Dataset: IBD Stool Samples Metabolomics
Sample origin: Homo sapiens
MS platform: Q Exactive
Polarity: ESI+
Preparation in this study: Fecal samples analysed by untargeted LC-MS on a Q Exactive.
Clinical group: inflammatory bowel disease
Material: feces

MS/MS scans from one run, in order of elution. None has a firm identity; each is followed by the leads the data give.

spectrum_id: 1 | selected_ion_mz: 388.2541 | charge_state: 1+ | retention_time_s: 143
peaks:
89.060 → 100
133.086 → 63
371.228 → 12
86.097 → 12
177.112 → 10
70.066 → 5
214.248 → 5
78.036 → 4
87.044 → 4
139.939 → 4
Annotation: [M+NH4]+ of C16H34O9, probably Octaethylene glycol, OCCOCCOCCOCCOCCOCCOCCOCCO. Class: Organooxygen compounds. Estimated probability 0.90.
Chance of each structure for C16H34O9 [M+NH4]+: Octaethylene glycol, OCCOCCOCCOCCOCCOCCOCCOCCO (90%); something else (10%)
Annotated peaks: m/z 87.044 C4H7O2+; m/z 89.060 C4H9O2+ (piece *CCOCCO); m/z 133.086 C6H13O3+ (piece *CCOCCOCCO); m/z 177.112 C8H17O4+ (piece *CCOCCOCCOCCO); m/z 371.228 C16H35O9+ (loss of NH3)

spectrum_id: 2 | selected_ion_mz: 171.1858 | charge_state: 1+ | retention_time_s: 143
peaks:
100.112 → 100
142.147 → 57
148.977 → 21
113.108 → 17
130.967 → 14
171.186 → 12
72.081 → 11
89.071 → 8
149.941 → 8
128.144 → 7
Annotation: Ion C10H23N2+, likely [M+H]+ of C10H22N2; structure open. Estimated probability 0.88.
Chance of each structure for C10H22N2 [M+H]+: N,N,N',N'-tetraethylethene-1,2-diamine, CCN(C=CN(CC)CC)CC (17%); something else (83%)
Annotated peaks: m/z 72.081 C4H10N+ (loss of C6H13N); m/z 100.112 C6H14N+ (loss of C4H9N); m/z 113.108 C6H13N2+ (loss of C4H10); m/z 128.144 C8H18N+ (loss of C2H5N); m/z 171.186 C10H23N2+ (precursor)

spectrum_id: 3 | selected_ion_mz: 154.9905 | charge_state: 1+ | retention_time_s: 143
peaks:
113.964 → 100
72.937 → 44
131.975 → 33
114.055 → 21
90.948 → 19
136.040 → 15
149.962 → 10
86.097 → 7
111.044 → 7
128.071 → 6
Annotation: Reads as iron adduct ion (FeC4H7N2O+). Estimated probability 0.97.

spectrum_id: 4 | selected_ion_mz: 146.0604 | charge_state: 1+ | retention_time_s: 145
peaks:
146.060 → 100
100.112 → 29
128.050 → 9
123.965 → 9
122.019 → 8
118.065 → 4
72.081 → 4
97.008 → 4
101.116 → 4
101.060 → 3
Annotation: Composition C9H8NO+; not identified further. This scan alone may not settle the call.

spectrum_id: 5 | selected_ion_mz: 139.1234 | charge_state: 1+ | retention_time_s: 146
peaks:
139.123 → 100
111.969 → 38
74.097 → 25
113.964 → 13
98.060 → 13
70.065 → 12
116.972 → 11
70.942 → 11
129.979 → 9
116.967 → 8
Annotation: Ion formula probably C8H15N2+. This spectrum alone may not be enough to confirm it.

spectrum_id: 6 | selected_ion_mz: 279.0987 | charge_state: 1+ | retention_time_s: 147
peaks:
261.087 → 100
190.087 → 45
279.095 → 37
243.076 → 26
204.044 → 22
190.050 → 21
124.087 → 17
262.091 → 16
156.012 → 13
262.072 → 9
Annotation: Ion formula probably C13H15N2O5+. This scan alone may not settle the call. Estimated probability 0.76.
Annotated peaks: m/z 190.050 C10H8NO3+ (loss of C3H7NO2); m/z 190.087 C11H12NO2+ (loss of C2H3NO3); m/z 243.076 C13H11N2O3+ (loss of 2 H2O); m/z 261.087 C13H13N2O4+ (loss of H2O); m/z 262.072 C13H12NO5+ (loss of NH3); m/z 279.095 C13H15N2O5+ (precursor)

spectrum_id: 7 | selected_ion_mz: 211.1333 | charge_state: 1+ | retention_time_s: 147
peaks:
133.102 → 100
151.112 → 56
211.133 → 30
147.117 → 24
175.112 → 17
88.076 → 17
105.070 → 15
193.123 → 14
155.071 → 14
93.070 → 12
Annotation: [M+H]+ of C12H18O3, probably Jasmonic acid, CCC=CCC1C(=O)CCC1CC(=O)O. Estimated probability 0.80.
Chance of each structure for C12H18O3 [M+H]+: Jasmonic acid, CCC=CCC1C(=O)CCC1CC(=O)O (80%); something else (20%)
Annotated peaks: m/z 93.070 C7H9+; m/z 105.070 C8H9+; m/z 133.102 C10H13+ (loss of C2H6O3); m/z 147.117 C11H15+ (loss of CH2O2 + H2O); m/z 151.112 C10H15O+ (piece *C1CCC(=O)C1CC=CCC); m/z 155.071 C8H11O3+ (piece *CC1C(=O)CCC1CC(=O)O); m/z 175.112 C12H15O+ (loss of 2 H2O); m/z 193.123 C12H17O2+ (loss of H2O); m/z 211.133 C12H19O3+ (precursor)

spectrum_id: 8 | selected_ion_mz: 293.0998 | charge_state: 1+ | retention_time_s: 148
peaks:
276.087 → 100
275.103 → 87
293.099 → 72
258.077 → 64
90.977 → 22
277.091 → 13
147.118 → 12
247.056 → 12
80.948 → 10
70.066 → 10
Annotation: Ion formula probably C13H18NaO6+. Another ion of the same compound would help confirm this. Some main peaks are unassigned, so the spectrum may be mixed.

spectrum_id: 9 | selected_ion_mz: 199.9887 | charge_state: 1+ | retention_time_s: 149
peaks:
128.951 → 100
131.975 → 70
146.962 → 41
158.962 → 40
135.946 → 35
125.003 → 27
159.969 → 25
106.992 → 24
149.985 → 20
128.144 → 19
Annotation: Reads as inorganic or metal-containing ion. Estimated probability 0.80.

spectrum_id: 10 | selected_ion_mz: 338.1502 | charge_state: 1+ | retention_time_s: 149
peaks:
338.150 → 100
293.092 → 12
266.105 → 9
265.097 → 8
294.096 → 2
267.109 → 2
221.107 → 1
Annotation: [M+H]+ of C19H19N3O3, probably Zolpidem carboxylic acid, Cc1ccc2nc(-c3ccc(C(=O)O)cc3)c(CC(=O)N(C)C)n2c1. Class: Azoles. Estimated probability 0.86.
Chance of each structure for C19H19N3O3 [M+H]+: Zolpidem carboxylic acid, Cc1ccc2nc(-c3ccc(C(=O)O)cc3)c(CC(=O)N(C)C)n2c1 (86%); Cc1ccc(-c2nc3ccc(C(=O)O)cn3c2CC(=O)N(C)C)cc1 (9%); something else (5%)
Annotated peaks: m/z 221.107 C15H13N2+; m/z 265.097 C16H13N2O2+ (piece *Cc1c(-c2ccc(C(=O)O)cc2)nc2ccc(C)cn12); m/z 266.105 C16H14N2O2+•; m/z 293.092 C17H13N2O3+ (loss of C2H7N); m/z 338.150 C19H20N3O3+ (precursor)

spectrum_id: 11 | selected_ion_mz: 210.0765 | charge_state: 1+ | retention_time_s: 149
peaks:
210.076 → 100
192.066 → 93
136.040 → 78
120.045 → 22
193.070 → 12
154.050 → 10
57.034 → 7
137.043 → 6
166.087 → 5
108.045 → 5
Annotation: [M+H]+ of C10H11NO4, probably 2-hydroxy-5-(propanoylamino)benzoic acid, CCC(=O)Nc1ccc(O)c(C(=O)O)c1. Estimated probability 0.75.
Chance of each structure for C10H11NO4 [M+H]+: 2-hydroxy-5-(propanoylamino)benzoic acid, CCC(=O)Nc1ccc(O)c(C(=O)O)c1 (75%); 5-amino-2-hydroxy-3-propanoylbenzoic acid, CCC(=O)c1cc(N)cc(C(=O)O)c1O (5%); something else (20%)
Annotated peaks: m/z 57.034 C3H5O+; m/z 108.045 C6H6NO+; m/z 120.045 C7H6NO+ (loss of C3H6O3); m/z 136.040 C7H6NO2+ (loss of C3H6O2); m/z 154.050 C7H8NO3+ (piece *Nc1ccc(O)c(C(=O)O)c1); m/z 166.087 C9H12NO2+ (loss of CO2); m/z 192.066 C10H10NO3+ (loss of H2O); m/z 210.076 C10H12NO4+ (precursor)

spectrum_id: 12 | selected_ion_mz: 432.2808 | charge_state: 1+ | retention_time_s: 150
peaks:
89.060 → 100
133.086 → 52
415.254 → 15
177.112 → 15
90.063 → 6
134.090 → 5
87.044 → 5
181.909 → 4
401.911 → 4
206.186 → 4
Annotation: [M+NH4]+ of C18H38O10, probably Nonaethylene glycol, OCCOCCOCCOCCOCCOCCOCCOCCOCCO. Class: Organooxygen compounds. Estimated probability 0.86.
Chance of each structure for C18H38O10 [M+NH4]+: Nonaethylene glycol, OCCOCCOCCOCCOCCOCCOCCOCCOCCO (86%); something else (14%)
Annotated peaks: m/z 87.044 C4H7O2+; m/z 89.060 C4H9O2+ (piece *CCOCCO); m/z 133.086 C6H13O3+ (piece *CCOCCOCCO); m/z 177.112 C8H17O4+ (piece *CCOCCOCCOCCO); m/z 415.254 C18H39O10+ (loss of NH3)

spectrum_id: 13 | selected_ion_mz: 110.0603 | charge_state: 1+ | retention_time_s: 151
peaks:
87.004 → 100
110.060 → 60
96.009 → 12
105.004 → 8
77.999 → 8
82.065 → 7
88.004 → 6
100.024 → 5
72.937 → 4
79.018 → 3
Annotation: Composition C6H8NO+; not identified further. This scan alone may not settle the call. Some main peaks are unassigned, so the spectrum may be mixed.

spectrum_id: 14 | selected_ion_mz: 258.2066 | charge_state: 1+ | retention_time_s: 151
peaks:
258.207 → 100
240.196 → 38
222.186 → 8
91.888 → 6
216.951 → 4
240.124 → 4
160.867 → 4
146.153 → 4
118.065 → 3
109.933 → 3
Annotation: Ion C14H28NO3+, likely [M+H]+ of C14H27NO3; structure open. Estimated probability 0.74.
Chance of each structure for C14H27NO3 [M+H]+: CC1NC(CCCCCCCC(=O)O)CCC1O (11%); something else (89%)
Annotated peaks: m/z 118.065 C8H8N+; m/z 222.186 C14H24NO+ (loss of 2 H2O); m/z 240.196 C14H26NO2+ (loss of H2O); m/z 258.207 C14H28NO3+ (precursor)

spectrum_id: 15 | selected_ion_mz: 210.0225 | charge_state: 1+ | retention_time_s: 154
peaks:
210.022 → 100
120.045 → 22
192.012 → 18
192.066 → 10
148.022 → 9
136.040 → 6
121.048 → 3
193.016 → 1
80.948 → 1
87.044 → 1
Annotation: Ion formula probably C9H8NO3S+. Estimated probability 0.76.
Annotated peaks: m/z 120.045 C7H6NO+ (loss of C2H2O2S); m/z 136.040 C7H6NO2+ (loss of C2H2OS); m/z 148.022 C8H6NS+ (loss of CH2O3); m/z 192.012 C9H6NO2S+ (loss of H2O); m/z 210.022 C9H8NO3S+ (precursor)
